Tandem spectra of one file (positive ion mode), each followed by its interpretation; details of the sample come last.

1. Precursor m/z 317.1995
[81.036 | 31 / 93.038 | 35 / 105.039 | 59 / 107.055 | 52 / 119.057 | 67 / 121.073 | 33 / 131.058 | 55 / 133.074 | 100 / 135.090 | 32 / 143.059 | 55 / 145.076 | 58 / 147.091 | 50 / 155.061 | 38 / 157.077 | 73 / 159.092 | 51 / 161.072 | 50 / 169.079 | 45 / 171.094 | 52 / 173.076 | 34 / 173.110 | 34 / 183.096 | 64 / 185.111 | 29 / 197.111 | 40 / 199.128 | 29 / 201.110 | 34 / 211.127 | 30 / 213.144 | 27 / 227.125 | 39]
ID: Low-mass fragments fit 157.077 C10H9N2+, 155.061 C10H7N2+, 147.091 C9H11N2+, 145.076 C9H9N2+. No formula scored well. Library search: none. Observed at 56 s.

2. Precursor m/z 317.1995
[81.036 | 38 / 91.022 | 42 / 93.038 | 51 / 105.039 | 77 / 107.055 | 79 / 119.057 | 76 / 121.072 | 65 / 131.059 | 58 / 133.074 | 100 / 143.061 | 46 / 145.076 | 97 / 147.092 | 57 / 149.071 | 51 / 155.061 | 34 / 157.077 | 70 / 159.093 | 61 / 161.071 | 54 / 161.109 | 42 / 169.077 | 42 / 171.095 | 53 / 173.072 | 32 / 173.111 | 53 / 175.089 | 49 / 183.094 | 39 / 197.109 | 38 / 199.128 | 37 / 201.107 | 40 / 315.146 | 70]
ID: Low-mass fragments fit 157.077 C10H9N2+, 147.092 C9H11N2+, 145.076 C9H9N2+. No formula scored well. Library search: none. Observed at 58 s.

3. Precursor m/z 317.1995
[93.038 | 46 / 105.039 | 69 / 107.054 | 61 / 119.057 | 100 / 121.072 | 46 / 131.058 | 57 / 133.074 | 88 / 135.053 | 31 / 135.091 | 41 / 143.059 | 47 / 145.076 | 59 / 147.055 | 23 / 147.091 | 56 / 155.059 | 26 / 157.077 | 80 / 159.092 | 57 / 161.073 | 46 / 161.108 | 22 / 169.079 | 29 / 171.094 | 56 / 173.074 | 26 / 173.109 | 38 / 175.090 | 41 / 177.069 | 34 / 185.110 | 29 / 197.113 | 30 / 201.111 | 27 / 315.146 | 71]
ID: Low-mass fragments fit 159.092 C10H11N2+, 147.091 C9H11N2+, 145.076 C9H9N2+. Possible markers: 159.092 (tryptophan immonium). No formula scored well. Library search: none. Observed at 59 s.

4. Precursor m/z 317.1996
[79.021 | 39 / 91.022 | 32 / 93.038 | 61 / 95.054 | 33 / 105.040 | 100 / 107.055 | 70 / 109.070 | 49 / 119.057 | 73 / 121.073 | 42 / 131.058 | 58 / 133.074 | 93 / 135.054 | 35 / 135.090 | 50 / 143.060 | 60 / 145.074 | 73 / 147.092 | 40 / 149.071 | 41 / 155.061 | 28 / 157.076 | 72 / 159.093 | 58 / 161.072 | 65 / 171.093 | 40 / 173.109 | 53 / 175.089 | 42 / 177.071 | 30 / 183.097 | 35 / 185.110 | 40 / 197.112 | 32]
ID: Low-mass fragments fit 157.076 C10H9N2+, 155.061 C10H7N2+, 147.092 C9H11N2+. No formula scored well. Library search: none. Observed at 62 s.

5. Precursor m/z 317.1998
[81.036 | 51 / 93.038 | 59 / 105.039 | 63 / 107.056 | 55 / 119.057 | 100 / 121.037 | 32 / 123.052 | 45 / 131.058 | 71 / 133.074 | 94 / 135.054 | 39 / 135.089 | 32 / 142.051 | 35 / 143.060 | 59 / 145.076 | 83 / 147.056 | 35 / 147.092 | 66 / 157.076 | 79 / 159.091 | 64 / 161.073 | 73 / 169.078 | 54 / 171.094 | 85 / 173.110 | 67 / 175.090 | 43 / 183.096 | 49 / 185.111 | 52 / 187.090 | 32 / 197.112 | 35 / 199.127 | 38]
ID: Low-mass fragments fit 159.091 C10H11N2+, 157.076 C10H9N2+, 147.092 C9H11N2+, 145.076 C9H9N2+, 143.060 C9H7N2+. Possible markers: 159.091 (tryptophan immonium). No formula scored well. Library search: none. Observed at 64 s.

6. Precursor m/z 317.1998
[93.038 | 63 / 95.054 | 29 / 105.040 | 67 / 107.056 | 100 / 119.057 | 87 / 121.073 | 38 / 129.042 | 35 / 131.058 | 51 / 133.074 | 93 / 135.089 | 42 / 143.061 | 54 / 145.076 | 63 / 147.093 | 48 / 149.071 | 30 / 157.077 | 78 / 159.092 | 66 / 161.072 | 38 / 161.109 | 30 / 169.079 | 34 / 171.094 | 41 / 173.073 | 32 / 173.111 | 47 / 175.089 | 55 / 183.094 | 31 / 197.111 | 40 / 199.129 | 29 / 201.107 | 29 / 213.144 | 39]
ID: Low-mass fragments fit 159.092 C10H11N2+, 145.076 C9H9N2+, 143.061 C9H7N2+. Possible markers: 159.092 (tryptophan immonium). No formula scored well. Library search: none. Observed at 66 s.

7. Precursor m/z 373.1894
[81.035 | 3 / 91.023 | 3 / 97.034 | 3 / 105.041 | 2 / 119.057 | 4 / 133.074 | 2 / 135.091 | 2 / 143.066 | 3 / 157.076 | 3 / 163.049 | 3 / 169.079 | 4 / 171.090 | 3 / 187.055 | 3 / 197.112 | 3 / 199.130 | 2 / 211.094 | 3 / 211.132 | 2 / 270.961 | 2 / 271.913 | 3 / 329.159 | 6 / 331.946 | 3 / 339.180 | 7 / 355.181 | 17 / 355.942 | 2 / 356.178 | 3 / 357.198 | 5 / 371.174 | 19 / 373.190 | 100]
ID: Low-mass fragments fit 157.076 C10H9N2+. No formula scored well. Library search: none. Observed at 72 s.

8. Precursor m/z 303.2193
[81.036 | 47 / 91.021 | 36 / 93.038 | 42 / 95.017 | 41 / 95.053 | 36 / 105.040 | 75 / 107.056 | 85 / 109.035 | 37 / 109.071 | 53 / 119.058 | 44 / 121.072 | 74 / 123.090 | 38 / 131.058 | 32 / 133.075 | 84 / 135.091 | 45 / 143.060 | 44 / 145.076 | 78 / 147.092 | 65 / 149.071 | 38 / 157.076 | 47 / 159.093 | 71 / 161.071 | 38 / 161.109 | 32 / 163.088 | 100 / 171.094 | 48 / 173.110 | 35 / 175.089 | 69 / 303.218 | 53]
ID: Low-mass fragments fit 157.076 C10H9N2+, 145.076 C9H9N2+, 143.060 C9H7N2+. No formula scored well. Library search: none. Observed at 76 s.

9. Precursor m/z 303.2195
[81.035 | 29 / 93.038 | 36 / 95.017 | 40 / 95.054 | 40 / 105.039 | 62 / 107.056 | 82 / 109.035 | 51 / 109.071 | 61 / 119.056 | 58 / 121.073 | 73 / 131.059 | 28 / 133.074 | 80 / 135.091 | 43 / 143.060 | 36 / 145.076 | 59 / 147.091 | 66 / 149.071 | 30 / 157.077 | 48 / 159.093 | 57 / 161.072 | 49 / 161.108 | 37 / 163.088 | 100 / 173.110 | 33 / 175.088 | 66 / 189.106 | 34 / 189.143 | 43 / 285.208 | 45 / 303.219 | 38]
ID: Neutral losses: H2O to 285.208. Low-mass fragments fit 161.108 C10H13N2+, 147.091 C9H11N2+, 145.076 C9H9N2+, 143.060 C9H7N2+. No formula scored well. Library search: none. Observed at 81 s.

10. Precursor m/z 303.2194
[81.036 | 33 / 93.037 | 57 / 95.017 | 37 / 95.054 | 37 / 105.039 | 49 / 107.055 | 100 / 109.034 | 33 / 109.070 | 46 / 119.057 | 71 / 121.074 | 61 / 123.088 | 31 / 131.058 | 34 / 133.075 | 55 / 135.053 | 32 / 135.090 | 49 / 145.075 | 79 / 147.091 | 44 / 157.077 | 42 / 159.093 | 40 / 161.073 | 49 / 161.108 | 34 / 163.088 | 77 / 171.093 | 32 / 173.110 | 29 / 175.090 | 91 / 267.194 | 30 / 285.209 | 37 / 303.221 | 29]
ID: Neutral losses: H2O to 285.209. Low-mass fragments fit 147.091 C9H11N2+. No formula scored well. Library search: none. Observed at 82 s.

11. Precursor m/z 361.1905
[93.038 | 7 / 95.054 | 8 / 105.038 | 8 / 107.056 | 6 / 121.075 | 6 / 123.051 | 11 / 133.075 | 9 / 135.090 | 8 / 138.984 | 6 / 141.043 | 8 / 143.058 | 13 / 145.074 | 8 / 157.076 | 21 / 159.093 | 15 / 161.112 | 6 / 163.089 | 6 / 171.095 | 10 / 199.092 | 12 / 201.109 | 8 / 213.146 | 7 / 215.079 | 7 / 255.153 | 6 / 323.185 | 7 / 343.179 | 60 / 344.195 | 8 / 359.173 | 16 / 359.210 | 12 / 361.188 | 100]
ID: C18H25F4N2O+; most likely C18H24F4N2O as [M+H]+. No structure assigned. Observed at 96 s.
Peak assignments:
157.076: C10H9N2+
159.093: C7H12FN2O+
199.092: C11H13F2O+
201.109: C11H15F2O+
215.079: C10H10F3N2+
343.179: C18H23F4N2+
361.188: C18H25F4N2O+ precursor
Structure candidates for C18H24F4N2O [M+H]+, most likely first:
CC(C)(O)CN1CNc2ccc(C3CCC(C(F)(F)F)CC3F)cc21 0.38
something else 0.62

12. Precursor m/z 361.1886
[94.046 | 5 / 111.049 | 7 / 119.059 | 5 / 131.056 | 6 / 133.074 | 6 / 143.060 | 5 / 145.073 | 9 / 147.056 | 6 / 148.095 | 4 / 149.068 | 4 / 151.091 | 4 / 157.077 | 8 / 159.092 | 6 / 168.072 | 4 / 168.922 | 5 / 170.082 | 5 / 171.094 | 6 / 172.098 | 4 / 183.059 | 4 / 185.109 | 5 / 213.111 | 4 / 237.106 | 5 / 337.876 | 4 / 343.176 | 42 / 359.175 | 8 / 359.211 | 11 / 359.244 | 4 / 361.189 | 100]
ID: Low-mass fragments fit 170.082 C8H12NO3+, 159.092 C10H11N2+, 143.060 C9H7N2+. No formula scored well. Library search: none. Observed at 97 s.

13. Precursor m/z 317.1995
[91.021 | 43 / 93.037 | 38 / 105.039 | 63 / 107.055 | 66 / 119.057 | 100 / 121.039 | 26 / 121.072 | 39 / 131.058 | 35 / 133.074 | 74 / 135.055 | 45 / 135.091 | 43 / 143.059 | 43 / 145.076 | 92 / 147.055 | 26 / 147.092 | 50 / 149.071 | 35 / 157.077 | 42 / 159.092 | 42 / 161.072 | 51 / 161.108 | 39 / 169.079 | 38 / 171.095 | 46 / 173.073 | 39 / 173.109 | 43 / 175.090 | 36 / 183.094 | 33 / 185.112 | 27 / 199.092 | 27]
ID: Low-mass fragments fit 159.092 C10H11N2+, 147.092 C9H11N2+, 145.076 C9H9N2+, 135.091 C8H11N2+. Possible markers: 159.092 (tryptophan immonium). No formula scored well. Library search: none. Observed at 98 s.

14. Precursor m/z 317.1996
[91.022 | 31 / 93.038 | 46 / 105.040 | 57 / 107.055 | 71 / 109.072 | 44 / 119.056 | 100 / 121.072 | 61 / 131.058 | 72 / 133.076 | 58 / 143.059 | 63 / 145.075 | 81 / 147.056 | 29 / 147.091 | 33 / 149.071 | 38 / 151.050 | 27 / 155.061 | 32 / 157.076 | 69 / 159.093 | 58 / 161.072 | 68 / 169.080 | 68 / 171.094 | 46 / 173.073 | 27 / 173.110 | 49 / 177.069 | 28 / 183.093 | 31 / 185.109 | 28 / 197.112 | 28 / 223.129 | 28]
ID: Low-mass fragments fit 157.076 C10H9N2+, 133.076 C8H9N2+. No formula scored well. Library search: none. Observed at 100 s.

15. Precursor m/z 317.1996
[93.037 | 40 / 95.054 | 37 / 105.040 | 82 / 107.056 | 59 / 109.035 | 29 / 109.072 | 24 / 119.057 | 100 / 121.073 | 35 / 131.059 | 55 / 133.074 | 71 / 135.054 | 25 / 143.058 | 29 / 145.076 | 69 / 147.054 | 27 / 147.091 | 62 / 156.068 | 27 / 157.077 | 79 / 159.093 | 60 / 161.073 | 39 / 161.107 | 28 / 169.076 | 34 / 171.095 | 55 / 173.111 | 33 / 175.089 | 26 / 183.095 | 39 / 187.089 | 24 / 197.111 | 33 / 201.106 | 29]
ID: Low-mass fragments fit 169.076 C11H9N2+, 161.107 C10H13N2+, 145.076 C9H9N2+. No formula scored well. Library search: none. Observed at 102 s.

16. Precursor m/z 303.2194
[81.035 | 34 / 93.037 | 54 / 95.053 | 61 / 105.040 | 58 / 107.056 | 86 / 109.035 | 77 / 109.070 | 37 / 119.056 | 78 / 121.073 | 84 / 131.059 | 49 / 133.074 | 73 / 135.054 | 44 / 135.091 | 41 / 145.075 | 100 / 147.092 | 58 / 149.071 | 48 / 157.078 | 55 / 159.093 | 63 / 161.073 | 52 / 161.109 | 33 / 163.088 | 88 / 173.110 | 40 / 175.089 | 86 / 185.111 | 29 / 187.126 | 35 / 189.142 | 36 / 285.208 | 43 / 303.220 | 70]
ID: Neutral losses: H2O to 285.208. Low-mass fragments fit 147.092 C9H11N2+. No formula scored well. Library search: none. Observed at 112 s.

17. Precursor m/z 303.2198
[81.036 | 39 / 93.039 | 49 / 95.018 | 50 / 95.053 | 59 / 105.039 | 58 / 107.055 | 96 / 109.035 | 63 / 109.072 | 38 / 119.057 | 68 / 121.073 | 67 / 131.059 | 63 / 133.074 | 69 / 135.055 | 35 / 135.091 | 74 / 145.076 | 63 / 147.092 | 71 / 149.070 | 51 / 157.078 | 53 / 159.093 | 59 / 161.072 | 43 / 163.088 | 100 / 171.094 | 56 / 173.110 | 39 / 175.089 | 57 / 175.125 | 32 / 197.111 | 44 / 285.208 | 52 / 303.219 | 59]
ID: Neutral losses: H2O to 285.208. Low-mass fragments fit 147.092 C9H11N2+. No formula scored well. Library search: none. Observed at 115 s.

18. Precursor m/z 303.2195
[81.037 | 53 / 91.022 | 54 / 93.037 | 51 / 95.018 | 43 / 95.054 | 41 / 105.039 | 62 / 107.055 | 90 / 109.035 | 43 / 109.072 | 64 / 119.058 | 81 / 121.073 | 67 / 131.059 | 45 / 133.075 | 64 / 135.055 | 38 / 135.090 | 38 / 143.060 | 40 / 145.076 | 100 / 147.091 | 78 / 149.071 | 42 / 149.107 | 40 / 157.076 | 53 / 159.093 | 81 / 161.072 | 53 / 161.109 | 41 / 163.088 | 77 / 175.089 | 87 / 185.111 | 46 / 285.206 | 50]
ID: Low-mass fragments fit 157.076 C10H9N2+, 149.107 C9H13N2+, 147.091 C9H11N2+, 145.076 C9H9N2+, 143.060 C9H7N2+. No formula scored well. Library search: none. Observed at 117 s.

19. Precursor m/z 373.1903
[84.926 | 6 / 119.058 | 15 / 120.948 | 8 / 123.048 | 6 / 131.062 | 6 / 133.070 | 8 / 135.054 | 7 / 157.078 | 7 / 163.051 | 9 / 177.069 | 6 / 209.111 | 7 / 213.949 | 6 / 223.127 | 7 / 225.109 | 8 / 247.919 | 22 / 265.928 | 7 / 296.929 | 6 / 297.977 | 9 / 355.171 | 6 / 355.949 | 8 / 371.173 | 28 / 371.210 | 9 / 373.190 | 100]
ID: Tentative composition C24H25N2O2+. A better scan would help confirm this. Observed at 128 s.

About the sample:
Organism or sample type: Sarcophyton glaucum
Mass spectrometer: maXis
Study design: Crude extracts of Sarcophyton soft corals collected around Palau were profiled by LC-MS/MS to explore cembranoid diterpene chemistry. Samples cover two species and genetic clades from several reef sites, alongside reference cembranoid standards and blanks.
Sample metadata: latitude and longitude as deposited: 7.54 N, 134.47 E; method: C18 reverse phase, ESI positive, maXis; material: soft coral crude extract; setting: West Channel; extract: dichloromethane-methanol (1:1); strain: S. glaucum clade F
Title: Sarcophyton coral samples from Palau
MassIVE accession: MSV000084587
